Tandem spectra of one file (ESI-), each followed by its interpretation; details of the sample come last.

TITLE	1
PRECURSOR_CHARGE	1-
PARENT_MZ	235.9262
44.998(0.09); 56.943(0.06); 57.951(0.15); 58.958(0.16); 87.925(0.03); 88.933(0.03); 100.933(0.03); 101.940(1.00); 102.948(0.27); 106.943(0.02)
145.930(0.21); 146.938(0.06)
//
Reads as inorganic or metal-containing ion. RT 390 s. Collision energy 35.

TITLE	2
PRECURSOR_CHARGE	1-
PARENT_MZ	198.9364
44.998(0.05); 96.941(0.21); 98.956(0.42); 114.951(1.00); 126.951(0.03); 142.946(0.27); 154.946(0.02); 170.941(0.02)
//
Reads as inorganic or metal-containing ion. RT 395 s. Collision energy 35.

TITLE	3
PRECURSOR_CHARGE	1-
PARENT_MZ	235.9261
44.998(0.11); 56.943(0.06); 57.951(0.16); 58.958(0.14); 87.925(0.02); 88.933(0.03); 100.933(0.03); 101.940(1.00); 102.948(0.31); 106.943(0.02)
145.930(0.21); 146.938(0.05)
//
Reads as inorganic or metal-containing ion. RT 393 s. Collision energy 35.

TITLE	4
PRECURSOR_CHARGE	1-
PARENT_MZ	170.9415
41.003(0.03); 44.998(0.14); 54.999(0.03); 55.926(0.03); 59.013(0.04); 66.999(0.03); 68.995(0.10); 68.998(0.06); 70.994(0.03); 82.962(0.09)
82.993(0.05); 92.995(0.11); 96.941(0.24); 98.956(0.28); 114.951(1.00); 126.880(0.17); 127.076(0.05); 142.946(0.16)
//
Reads as inorganic or metal-containing ion. RT 392 s. Collision energy 35.

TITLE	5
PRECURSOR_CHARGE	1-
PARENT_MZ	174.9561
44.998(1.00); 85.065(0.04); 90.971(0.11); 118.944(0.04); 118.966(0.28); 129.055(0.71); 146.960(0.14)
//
Reads as inorganic or metal-containing ion. RT 397 s. Collision energy 35.

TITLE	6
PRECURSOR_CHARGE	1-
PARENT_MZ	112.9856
44.998(0.54); 68.995(1.00) (CF3-)
//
Likely Trifluoroacetic acid, O=C(O)C(F)(F)F (C2HF3O2, [M-H]-). Class: Carboxylic acids and derivatives. RT 389 s. Collision energy 35.
Structure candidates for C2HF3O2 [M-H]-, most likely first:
- Trifluoroacetic acid, O=C(O)C(F)(F)F 0.81
- other 0.19

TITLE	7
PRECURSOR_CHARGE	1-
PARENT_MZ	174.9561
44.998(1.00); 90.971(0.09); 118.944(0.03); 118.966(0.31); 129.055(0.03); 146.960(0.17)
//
Reads as inorganic or metal-containing ion. RT 394 s. Collision energy 35.

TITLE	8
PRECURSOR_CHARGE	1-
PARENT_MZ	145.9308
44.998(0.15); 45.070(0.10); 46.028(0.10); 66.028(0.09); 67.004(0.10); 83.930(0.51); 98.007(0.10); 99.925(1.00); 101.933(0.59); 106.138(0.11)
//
Reads as inorganic or metal-containing ion. RT 392 s. Collision energy 35.

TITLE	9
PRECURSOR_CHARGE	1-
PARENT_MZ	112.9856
44.998(0.38); 68.995(1.00) (CF3-)
//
Likely Trifluoroacetic acid, O=C(O)C(F)(F)F (C2HF3O2, [M-H]-). RT 395 s. Collision energy 35.
Structure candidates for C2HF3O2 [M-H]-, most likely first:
- Trifluoroacetic acid, O=C(O)C(F)(F)F 0.81
- other 0.19

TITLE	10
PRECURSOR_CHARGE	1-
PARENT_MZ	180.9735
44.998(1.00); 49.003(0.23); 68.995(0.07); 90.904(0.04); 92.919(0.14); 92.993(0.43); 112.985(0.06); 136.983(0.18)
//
Precursor loses CO2 to 136.983. Ranked ion formulas (unconfirmed): C4H6O4PS- 0.10. RT 392 s. Collision energy 35.

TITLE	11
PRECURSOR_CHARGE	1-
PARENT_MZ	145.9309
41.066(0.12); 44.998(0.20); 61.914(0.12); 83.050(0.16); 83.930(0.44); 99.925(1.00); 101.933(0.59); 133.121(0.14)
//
Reads as inorganic or metal-containing ion. RT 389 s. Collision energy 35.

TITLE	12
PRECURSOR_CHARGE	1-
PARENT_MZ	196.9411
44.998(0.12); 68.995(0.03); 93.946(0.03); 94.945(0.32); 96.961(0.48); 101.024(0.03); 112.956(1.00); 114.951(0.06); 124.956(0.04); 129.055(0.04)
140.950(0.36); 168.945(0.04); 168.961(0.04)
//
Reads as inorganic or metal-containing ion. RT 391 s. Collision energy 35.

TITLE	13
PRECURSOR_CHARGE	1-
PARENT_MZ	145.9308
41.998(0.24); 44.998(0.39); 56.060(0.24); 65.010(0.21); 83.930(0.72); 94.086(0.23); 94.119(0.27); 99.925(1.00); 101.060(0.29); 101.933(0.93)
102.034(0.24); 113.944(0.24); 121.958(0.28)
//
Reads as inorganic or metal-containing ion. RT 395 s. Collision energy 35.

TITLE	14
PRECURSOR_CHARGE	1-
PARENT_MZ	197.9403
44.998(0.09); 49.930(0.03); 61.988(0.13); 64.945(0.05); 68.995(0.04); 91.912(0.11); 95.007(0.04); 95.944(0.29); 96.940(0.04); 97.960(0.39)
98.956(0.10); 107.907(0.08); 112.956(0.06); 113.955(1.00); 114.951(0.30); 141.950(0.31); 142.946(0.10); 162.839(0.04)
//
Reads as inorganic or metal-containing ion. RT 391 s. Collision energy 35.

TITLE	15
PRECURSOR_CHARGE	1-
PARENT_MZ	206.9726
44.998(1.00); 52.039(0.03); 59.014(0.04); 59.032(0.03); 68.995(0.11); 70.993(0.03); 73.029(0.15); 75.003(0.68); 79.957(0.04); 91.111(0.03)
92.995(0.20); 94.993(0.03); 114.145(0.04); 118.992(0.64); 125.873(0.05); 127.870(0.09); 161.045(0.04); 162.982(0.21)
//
Precursor loses CO2 to 162.982. RT 396 s. Collision energy 35.

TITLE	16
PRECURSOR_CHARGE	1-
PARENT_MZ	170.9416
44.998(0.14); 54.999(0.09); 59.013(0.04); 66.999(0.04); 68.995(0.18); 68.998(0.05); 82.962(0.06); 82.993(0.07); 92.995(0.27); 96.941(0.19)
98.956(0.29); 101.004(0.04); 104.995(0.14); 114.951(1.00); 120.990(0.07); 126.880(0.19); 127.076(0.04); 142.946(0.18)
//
Reads as inorganic or metal-containing ion. A better scan would help confirm this. RT 395 s. Collision energy 35.

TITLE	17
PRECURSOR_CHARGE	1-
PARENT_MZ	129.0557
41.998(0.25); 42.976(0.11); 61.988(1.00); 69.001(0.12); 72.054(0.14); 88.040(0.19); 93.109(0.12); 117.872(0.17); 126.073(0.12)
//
Best ion formula, uncertain: C6H9O3-. Some main peaks are unassigned, so the spectrum may be mixed. RT 395 s. Collision energy 35.

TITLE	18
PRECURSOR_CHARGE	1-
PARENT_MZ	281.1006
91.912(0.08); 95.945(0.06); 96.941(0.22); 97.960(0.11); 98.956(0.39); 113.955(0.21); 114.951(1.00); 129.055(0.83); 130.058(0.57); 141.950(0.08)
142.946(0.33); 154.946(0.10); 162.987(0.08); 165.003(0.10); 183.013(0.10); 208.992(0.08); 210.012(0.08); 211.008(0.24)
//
Composition C12H18NaO6-; not identified further. Another ion of the same compound would help confirm this. Some main peaks are unassigned, so the spectrum may be mixed. RT 398 s. Collision energy 35.

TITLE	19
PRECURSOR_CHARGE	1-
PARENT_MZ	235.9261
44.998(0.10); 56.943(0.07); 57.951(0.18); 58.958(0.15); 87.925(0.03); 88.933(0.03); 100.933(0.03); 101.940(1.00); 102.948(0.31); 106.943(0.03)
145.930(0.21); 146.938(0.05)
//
Reads as inorganic or metal-containing ion. RT 396 s. Collision energy 35.

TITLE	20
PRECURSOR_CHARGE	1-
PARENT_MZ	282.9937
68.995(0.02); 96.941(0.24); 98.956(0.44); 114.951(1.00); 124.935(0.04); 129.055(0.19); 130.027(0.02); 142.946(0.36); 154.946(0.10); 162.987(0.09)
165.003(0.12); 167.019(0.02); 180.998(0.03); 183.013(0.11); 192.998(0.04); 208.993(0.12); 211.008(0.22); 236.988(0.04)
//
Precursor loses C2H2O3 to 208.993. RT 395 s. Collision energy 35.

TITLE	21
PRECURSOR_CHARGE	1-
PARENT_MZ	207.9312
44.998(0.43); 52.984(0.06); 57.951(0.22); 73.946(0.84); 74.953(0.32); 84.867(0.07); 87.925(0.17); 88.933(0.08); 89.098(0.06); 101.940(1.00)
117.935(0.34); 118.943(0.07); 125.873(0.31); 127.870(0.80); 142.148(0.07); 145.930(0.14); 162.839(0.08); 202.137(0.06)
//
Reads as inorganic or metal-containing ion. RT 389 s. Collision energy 35.

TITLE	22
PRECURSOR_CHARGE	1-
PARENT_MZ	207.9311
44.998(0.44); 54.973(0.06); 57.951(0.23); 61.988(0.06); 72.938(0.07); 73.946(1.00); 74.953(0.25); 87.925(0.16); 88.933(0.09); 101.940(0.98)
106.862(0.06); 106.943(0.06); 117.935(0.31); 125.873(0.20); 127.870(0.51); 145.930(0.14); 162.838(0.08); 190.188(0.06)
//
Reads as inorganic or metal-containing ion. RT 393 s. Collision energy 35.

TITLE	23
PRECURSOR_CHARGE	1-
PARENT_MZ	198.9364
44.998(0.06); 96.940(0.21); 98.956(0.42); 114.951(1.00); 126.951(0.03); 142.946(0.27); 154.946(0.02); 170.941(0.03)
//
Reads as inorganic or metal-containing ion. RT 392 s. Collision energy 35.

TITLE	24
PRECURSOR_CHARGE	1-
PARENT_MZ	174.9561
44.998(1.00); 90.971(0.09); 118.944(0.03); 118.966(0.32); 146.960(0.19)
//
Reads as inorganic or metal-containing ion. RT 390 s. Collision energy 35.

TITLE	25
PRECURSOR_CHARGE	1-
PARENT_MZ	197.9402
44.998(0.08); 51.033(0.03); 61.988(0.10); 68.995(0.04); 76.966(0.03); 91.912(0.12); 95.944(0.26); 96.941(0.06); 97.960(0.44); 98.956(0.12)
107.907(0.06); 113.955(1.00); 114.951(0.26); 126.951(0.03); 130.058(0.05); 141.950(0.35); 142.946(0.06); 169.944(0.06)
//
Reads as inorganic or metal-containing ion. RT 394 s. Collision energy 35.

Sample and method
Sample origin: Homo sapiens
Mass spectrometer: Thermo Orbitrap Fusion Lumos Tribrid
Preparation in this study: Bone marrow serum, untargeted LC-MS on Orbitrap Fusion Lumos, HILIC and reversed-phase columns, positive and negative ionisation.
This injection: material: bone marrow serum; time: day 28 after CAR T infusion; method: reversed-phase negative; treatment: CD19 CAR T cell therapy; clinical group: leukemia, long-term responder to CD19 CAR T therapy
Dataset: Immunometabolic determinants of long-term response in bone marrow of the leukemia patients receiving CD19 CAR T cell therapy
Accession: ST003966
